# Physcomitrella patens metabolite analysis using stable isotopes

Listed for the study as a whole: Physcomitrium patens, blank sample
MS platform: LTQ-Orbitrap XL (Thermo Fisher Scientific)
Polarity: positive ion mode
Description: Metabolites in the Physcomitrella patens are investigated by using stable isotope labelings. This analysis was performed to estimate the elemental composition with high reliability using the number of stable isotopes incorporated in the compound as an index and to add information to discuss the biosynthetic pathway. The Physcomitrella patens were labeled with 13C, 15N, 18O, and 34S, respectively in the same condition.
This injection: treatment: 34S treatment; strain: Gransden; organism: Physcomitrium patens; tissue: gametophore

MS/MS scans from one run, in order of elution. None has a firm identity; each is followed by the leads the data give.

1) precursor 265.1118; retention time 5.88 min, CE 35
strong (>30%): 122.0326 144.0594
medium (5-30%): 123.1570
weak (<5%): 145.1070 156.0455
The ion is C12H17N4OS+. This scan alone may not settle the call. Some main peaks are unassigned, so the spectrum may be mixed.

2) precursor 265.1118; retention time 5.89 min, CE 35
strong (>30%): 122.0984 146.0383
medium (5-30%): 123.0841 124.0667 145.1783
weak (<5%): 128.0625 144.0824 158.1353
The ion is C12H17N4OS+. This scan alone may not settle the call. Some main peaks are unassigned, so the spectrum may be mixed.

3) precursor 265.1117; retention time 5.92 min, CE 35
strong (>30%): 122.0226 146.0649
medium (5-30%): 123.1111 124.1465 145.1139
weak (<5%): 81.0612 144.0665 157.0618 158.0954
The ion is C12H17N4OS+. This scan alone may not settle the call.
Peak formulas, by exact mass: 146.0649 = C6H12NOS+; 158.0954 = C11H12N+

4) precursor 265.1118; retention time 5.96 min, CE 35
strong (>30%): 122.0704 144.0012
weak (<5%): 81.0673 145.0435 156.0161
Best ion formula, uncertain: C12H17N4OS+.
Peak formulas, by exact mass: 122.0704 = C6H8N3+

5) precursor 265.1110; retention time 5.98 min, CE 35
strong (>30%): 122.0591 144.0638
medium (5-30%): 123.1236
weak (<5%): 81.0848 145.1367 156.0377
The ion is C12H17N4OS+. Class: Diazines. This scan alone may not settle the call.
Peak formulas, by exact mass: 122.0591 = C7H8NO+

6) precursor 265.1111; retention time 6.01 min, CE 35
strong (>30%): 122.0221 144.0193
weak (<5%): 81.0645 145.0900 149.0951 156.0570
The ion is C12H17N4OS+. This scan alone may not settle the call.

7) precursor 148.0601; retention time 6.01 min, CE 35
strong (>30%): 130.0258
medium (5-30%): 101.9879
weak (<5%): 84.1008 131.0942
Best ion formula, uncertain: C5H10NO4+. This scan alone may not settle the call.

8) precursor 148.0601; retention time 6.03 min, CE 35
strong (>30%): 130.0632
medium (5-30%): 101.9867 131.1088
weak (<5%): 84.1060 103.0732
Best ion formula, uncertain: C5H10NO4+. This scan alone may not settle the call. Some main peaks are unassigned, so the spectrum may be mixed.

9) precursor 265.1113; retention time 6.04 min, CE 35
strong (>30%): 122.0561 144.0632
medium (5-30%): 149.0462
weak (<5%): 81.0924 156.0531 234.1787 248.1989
The ion is C12H17N4OS+. This scan alone may not settle the call. Some main peaks are unassigned, so the spectrum may be mixed.

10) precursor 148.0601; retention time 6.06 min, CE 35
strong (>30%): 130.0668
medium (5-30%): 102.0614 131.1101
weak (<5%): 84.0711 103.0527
Best ion formula, uncertain: C5H10NO4+. This scan alone may not settle the call. Some main peaks are unassigned, so the spectrum may be mixed.

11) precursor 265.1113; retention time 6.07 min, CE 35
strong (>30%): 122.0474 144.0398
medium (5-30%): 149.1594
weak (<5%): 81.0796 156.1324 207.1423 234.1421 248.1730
The ion is C12H17N4OS+. Class: Diazines. This scan alone may not settle the call.

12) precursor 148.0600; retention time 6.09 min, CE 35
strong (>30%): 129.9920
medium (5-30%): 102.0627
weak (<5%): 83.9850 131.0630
Best ion formula, uncertain: C5H10NO4+. This scan alone may not settle the call. Some main peaks are unassigned, so the spectrum may be mixed.

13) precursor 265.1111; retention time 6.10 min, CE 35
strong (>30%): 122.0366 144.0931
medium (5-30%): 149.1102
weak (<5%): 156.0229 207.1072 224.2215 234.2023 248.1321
The ion is C12H17N4OS+. This scan alone may not settle the call. Some main peaks are unassigned, so the spectrum may be mixed.

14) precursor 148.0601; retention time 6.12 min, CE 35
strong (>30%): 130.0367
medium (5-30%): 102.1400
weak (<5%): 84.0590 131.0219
Best ion formula, uncertain: C5H10NO4+. This scan alone may not settle the call. Some main peaks are unassigned, so the spectrum may be mixed.

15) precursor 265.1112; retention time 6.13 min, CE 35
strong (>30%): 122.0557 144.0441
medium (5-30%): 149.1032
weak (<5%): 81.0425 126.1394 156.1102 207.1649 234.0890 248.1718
Best ion formula, uncertain: C12H17N4OS+. This scan alone may not settle the call. Some main peaks are unassigned, so the spectrum may be mixed.

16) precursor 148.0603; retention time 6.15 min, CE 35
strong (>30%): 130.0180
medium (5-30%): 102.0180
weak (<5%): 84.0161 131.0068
Best ion formula, uncertain: C5H10NO4+. Some main peaks are unassigned, so the spectrum may be mixed.
